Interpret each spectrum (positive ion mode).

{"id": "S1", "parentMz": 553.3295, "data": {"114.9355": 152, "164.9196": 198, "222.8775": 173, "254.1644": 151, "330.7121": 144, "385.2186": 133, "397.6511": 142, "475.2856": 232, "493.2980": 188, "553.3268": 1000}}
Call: Ion formula C32H50KO5+; adduct and structure open. Another ion of the same compound would help confirm this. Much of the strong signal is not assigned to this ion. It comes off at 5.7 min. Energy setting: 27.

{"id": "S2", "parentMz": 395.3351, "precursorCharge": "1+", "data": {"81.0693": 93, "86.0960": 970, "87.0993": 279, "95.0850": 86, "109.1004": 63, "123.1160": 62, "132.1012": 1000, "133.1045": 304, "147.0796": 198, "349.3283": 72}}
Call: A weak lead: FA 18:2 amide of leucine, C24H43NO3, [M+H]+. What was isolated is the M+1 isotope of that ion. Confidence 0.61. It comes off at 5.7 min. Energy setting: 27.

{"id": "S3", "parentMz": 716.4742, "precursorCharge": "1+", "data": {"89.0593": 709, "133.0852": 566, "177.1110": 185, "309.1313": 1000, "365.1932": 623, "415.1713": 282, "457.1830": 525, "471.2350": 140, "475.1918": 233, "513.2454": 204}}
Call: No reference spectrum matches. No confident formula. Small ions: 133.0852 C6H13O3+, 89.0593 C4H9O2+. It comes off at 5.6 min. Energy setting: 27.

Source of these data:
Organism or sample type: Helicoverpa armigera
Mass spectrometer: Thermo Fusion Tribrid Orbitrap
Study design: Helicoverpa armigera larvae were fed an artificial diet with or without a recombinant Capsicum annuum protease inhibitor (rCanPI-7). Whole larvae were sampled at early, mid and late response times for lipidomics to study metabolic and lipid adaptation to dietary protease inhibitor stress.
Time: mid response (12-24 h)
Method: positive mode
Medium: artificial diet
Material: whole larvae
Treatment: artificial diet (control)
Dataset: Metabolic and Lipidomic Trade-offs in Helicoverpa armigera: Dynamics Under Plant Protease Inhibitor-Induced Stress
